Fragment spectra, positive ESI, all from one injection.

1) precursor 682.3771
110.0725 | 6%,
116.0704 | 7% (C5H10NO2+),
130.0486 | 6% (C5H8NO3+),
136.0753 | 6% (C8H10NO+),
147.0775 | 16%,
155.0818 | 7% (C7H11N2O2+),
167.0827 | 7%,
183.1487 | 18% (C10H19N2O+),
198.1247 | 8%,
211.1434 | 15% (C11H19N2O2+),
215.1436 | 10% (C15H19O+),
217.1329 | 26% (C13H17N2O+),
226.1553 | 26%,
227.1036 | 9%,
229.1284 | 4% (C9H17N4O3+),
229.1559 | 34%,
230.1139 | 10%,
230.1553 | 5%,
244.1294 | 100%,
245.0801 | 5%,
245.1294 | 25% (C19H17+),
246.1328 | 6%,
325.1845 | 5%,
325.2190 | 6%,
337.2186 | 5%,
341.1385 | 5%,
341.2551 | 5%,
342.1848 | 5%,
377.2198 | 4% (C19H29N4O4+),
409.2437 | 10%,
438.3071 | 11%,
487.1924 | 6%,
622.0324 | 11%,
634.4252 | 7%,
635.4280 | 6%,
680.2850 | 7%
Annotation: Tentative composition C31H52N7O10+. RT = 5.2 min

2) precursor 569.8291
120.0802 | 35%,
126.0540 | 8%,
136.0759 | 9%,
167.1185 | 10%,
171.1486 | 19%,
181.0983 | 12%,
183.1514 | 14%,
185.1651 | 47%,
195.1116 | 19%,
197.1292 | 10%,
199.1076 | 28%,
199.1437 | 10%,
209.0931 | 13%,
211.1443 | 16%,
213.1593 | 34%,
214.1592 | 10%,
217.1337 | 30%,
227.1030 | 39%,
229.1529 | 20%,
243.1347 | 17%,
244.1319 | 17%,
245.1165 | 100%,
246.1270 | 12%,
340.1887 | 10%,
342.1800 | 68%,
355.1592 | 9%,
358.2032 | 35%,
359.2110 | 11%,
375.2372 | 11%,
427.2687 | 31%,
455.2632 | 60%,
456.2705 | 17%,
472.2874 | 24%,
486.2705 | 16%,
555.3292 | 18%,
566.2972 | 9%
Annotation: Low-mass fragments fit 136.0759 C8H10NO+, 120.0802 C8H10N+. RT = 5.2 min

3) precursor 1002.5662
213.1594 | 7% (C11H21N2O2+),
217.1326 | 7% (C13H17N2O+),
229.1542 | 18% (C11H21N2O3+),
245.1280 | 6% (C14H17N2O2+),
286.1761 | 8%,
376.2234 | 7%,
383.2288 | 100%,
384.2327 | 20%,
399.2013 | 8%,
408.1918 | 6%,
473.2746 | 4%,
530.2933 | 5%,
592.3511 | 4%,
620.3442 | 10%,
627.3499 | 51%,
628.3509 | 17%,
790.4122 | 15%,
791.4163 | 8%,
1002.5648 | 50% (precursor)
Annotation: C52H76N9O11+; most likely C52H75N9O11 as [M+H]+. No structure assigned. RT = 5.3 min

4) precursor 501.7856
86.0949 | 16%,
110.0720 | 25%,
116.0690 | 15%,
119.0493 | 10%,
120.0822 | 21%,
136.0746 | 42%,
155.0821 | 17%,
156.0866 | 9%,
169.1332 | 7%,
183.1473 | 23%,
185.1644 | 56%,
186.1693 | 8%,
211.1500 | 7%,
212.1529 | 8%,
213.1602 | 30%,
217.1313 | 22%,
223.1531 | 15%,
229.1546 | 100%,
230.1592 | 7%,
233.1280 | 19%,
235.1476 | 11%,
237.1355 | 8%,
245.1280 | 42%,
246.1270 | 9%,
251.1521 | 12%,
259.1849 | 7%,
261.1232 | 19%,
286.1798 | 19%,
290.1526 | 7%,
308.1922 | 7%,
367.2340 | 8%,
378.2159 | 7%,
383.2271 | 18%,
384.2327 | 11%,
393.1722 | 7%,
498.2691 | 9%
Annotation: Low-mass fragments fit 116.0690 C5H10NO2+, 86.0949 C5H12N+. RT = 5.3 min

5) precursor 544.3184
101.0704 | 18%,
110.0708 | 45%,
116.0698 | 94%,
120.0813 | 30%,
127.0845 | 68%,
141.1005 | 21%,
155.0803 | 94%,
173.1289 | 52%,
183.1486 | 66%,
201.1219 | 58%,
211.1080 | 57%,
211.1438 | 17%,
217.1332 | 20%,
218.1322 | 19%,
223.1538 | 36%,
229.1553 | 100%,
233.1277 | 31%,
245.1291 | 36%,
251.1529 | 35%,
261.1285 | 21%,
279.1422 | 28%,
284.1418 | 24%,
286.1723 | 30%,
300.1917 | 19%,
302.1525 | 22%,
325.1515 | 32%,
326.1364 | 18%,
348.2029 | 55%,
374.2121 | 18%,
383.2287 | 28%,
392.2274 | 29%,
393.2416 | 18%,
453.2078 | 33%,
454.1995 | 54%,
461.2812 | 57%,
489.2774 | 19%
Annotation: Low-mass fragments fit 120.0813 C8H10N+, 116.0698 C5H10NO2+, 101.0704 C4H9N2O+. RT = 5.3 min

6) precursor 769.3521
120.0818 | 3%,
173.1267 | 3% (C8H17N2O2+),
183.1484 | 3% (C10H19N2O+),
197.1270 | 4% (C10H17N2O2+),
201.1217 | 2%,
205.1185 | 3%,
211.1445 | 3%,
215.1387 | 2%,
217.1334 | 5% (C13H17N2O+),
226.1171 | 7%,
229.1510 | 14% (C9H22N2NaO3+),
230.1116 | 12%,
233.1293 | 4%,
244.1266 | 3%,
245.1186 | 4%,
261.1276 | 2%,
263.1392 | 4%,
278.1482 | 2%,
296.1639 | 2% (C19H22NO2+),
326.2061 | 2%,
337.2215 | 3%,
340.1587 | 4%,
344.1844 | 2%,
383.2294 | 4%,
410.2067 | 2%,
430.2353 | 3%,
473.2714 | 14%,
474.2845 | 5%,
509.2464 | 2%,
527.2776 | 4%,
594.3270 | 2%,
609.3374 | 3%,
626.3087 | 3%,
668.8965 | 3%,
672.2991 | 12%,
769.3517 | 100% (precursor)
Annotation: C39H50N6NaO9+; most likely C39H50N6O9 as [M+Na]+. No structure assigned. This ion alone may not settle the call. RT = 5.3 min

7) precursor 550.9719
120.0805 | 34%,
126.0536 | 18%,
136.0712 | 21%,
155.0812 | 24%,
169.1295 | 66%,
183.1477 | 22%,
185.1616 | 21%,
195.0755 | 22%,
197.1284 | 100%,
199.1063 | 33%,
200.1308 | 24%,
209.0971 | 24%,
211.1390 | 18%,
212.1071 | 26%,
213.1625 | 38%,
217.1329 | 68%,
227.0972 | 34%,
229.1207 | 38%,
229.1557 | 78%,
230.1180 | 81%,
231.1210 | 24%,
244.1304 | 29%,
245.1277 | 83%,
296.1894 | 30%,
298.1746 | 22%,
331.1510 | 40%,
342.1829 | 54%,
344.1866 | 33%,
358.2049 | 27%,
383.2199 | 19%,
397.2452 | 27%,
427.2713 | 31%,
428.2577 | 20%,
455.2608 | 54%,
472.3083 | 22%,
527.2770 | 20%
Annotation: Low-mass fragments fit 120.0805 C8H10N+. RT = 5.4 min

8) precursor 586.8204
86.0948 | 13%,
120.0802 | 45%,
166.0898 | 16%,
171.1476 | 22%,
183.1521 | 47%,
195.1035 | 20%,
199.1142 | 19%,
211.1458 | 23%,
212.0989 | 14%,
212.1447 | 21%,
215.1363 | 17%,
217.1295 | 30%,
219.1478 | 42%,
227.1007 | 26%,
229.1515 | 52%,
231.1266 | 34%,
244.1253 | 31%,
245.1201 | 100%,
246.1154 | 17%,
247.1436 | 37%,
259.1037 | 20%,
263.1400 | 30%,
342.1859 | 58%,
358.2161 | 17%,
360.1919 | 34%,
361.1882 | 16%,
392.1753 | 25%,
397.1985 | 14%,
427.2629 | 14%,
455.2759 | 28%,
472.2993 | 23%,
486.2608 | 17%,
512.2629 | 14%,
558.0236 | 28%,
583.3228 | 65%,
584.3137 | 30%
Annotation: Low-mass fragments fit 120.0802 C8H10N+, 86.0948 C5H12N+. RT = 5.4 min

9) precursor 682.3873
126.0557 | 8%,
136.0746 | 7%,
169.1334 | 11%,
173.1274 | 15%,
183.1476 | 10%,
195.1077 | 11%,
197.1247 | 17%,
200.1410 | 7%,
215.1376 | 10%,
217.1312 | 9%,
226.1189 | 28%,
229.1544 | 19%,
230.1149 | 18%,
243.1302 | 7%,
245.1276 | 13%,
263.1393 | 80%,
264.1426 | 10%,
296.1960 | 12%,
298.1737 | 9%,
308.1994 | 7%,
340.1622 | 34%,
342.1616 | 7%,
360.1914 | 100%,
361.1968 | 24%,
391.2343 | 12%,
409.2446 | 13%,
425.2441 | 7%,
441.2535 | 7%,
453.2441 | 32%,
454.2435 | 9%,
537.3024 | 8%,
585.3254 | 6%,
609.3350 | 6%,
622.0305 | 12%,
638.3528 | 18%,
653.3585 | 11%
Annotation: Low-mass fragments fit 126.0557 C6H8NO2+. RT = 5.5 min

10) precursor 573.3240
98.0965 | 11% (C6H12N+),
110.0704 | 7% (C5H8N3+),
116.0687 | 10%,
120.0786 | 8%,
171.0757 | 27% (C7H11N2O3+),
183.1490 | 13% (C10H19N2O+),
197.1650 | 11% (C11H21N2O+),
199.1089 | 6%,
209.0894 | 7%,
211.1462 | 11% (C16H19+),
213.0863 | 6%,
215.1372 | 9% (C10H19N2O3+),
216.1444 | 6% (C8H18N5O2+),
219.0794 | 28% (C16H11O+),
223.1546 | 11%,
227.1037 | 8%,
229.1220 | 12% (C15H17O2+),
229.1553 | 100% (C11H21N2O3+),
230.1153 | 6% (C14H16NO2+),
230.1550 | 20%,
244.1312 | 7% (C15H18NO2+),
245.1280 | 7% (C14H17N2O2+),
251.1518 | 23% (C17H19N2+),
279.1452 | 10%,
320.2076 | 7%,
342.1838 | 10% (C12H28N3O8+),
344.1253 | 15%,
344.1794 | 9% (C15H26N3O6+),
348.2022 | 23%,
392.2339 | 20%,
393.2424 | 13% (C15H33N6O6+),
410.2479 | 6% (C17H36N3O8+),
427.2628 | 10%,
455.2800 | 12% (C17H39N6O8+),
461.2823 | 22%,
566.2876 | 9%
Annotation: Tentative composition C25H45N6O9+. RT = 5.5 min

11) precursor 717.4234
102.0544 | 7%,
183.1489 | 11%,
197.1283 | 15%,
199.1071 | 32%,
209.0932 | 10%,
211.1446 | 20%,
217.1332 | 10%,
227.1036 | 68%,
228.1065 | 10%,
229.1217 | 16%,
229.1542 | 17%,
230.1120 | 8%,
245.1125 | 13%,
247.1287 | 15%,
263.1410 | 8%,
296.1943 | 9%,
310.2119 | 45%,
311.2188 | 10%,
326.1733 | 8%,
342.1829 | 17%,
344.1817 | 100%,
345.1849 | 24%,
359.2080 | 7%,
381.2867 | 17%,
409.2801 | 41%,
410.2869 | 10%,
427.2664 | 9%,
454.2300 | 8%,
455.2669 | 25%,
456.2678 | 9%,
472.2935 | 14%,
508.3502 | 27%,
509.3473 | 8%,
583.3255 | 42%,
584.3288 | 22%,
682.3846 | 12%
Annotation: Neutral losses: H2O + NH3 to 682.3846. Low-mass fragments fit 102.0544 C4H8NO2+. RT = 5.8 min

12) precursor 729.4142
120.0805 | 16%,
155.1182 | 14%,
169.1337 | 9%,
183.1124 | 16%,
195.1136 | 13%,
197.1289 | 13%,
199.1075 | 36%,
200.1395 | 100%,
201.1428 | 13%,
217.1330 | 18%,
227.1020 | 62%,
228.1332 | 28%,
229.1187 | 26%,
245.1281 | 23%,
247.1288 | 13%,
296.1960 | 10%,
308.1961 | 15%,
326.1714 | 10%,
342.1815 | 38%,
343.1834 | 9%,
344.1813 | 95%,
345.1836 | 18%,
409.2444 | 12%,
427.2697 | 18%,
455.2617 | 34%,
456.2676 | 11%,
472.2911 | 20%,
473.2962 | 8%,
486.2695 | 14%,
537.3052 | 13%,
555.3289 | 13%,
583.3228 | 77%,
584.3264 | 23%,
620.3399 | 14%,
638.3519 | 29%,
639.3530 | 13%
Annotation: Neutral losses: C3H9NO2 to 638.3519. Low-mass fragments fit 169.1337 C9H17N2O+, 155.1182 C8H15N2O+, 120.0805 C8H10N+. RT = 5.8 min

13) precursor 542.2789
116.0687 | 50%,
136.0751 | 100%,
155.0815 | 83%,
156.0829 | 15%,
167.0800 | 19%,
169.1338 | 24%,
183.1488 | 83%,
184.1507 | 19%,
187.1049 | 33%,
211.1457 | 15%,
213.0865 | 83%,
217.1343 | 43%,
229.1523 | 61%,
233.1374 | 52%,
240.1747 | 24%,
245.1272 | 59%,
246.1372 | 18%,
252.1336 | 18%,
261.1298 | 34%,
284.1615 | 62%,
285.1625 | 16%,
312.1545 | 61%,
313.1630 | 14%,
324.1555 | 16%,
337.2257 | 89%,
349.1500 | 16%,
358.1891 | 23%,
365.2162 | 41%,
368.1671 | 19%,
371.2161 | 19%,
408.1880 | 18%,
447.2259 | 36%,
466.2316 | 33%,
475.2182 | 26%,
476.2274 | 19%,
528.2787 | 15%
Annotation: Low-mass fragments fit 169.1338 C9H17N2O+, 116.0687 C5H10NO2+. RT = 5.9 min

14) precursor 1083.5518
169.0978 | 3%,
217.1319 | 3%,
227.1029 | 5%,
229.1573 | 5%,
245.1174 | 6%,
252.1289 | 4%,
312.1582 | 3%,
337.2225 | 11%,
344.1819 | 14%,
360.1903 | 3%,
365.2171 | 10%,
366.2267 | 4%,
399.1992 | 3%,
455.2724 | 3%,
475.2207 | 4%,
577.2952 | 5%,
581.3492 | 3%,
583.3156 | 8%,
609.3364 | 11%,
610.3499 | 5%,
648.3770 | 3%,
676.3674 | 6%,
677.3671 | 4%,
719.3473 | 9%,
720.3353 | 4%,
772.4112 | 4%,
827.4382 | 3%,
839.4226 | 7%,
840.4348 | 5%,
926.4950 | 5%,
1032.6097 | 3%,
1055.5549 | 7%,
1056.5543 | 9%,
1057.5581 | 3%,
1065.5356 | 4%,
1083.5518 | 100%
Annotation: Neutral losses: H2O to 1065.5356, CO to 1055.5549. RT = 5.9 min

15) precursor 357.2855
64.0467 | 5%,
88.0763 | 6% (C4H10NO+),
95.0845 | 15% (C7H11+),
97.0919 | 6%,
112.0862 | 22% (C5H10N3+),
113.0746 | 6%,
115.0869 | 24% (C5H11N2O+),
116.0731 | 29%,
117.0727 | 5%,
121.0961 | 6% (C4H13N2O2+),
130.0663 | 7%,
130.0986 | 6%,
141.0669 | 7%,
157.1095 | 13%,
158.0916 | 100% (C6H12N3O2+),
159.0905 | 8% (C10H11N2+),
175.0680 | 5%,
175.1194 | 68%,
176.0622 | 6%,
176.1197 | 5%,
200.1981 | 9%,
229.0614 | 5%,
248.1356 | 6%,
250.1622 | 5%,
255.1563 | 5%,
257.1265 | 8%,
265.1161 | 6%,
292.1122 | 5%,
297.2520 | 15% (C17H33N2O2+),
298.2390 | 47%,
299.2454 | 5%,
310.1204 | 9%,
339.2767 | 10% (C18H35N4O2+),
340.2571 | 18% (C18H34N3O3+),
341.2581 | 6%,
357.2853 | 88% (precursor)
Annotation: [M+H]+ of C18H36N4O3; a weak lead is Arg-C12:0, CCCCCCCCCCCC(=O)NC(CCCNC(=N)N)C(=O)O or something close to it. RT = 6.0 min.
Candidates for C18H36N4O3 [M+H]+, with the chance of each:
- Arg-C12:0, CCCCCCCCCCCC(=O)NC(CCCNC(=N)N)C(=O)O, p=0.61
- other, p=0.39

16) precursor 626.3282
183.1486 | 41% (C10H19N2O+),
184.1549 | 8%,
188.0456 | 10%,
206.0550 | 20% (C9H8N3O3+),
211.1433 | 37% (C11H19N2O2+),
229.1562 | 11%,
263.1426 | 5%,
273.1346 | 49%,
274.1363 | 7%,
301.1292 | 33%,
326.2035 | 12%,
360.1916 | 10%,
398.1802 | 12% (C20H24N5O4+),
477.9989 | 4%,
478.9900 | 4%,
541.0078 | 13%,
622.0305 | 6%,
623.0320 | 100%,
624.0366 | 31%
Annotation: C31H44N7O7+; most likely C31H43N7O7 as [M+H]+. No structure assigned. RT = 6.0 min

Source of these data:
Species: Staphylococcus aureus
Mass spectrometer: impact
Study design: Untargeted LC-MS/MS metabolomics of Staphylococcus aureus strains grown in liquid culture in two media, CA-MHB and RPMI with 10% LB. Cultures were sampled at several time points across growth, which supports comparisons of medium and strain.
Time: 2.5 h
Method: positive polarity, MS2
Strain: LAC
Medium: CA-MHB
Project: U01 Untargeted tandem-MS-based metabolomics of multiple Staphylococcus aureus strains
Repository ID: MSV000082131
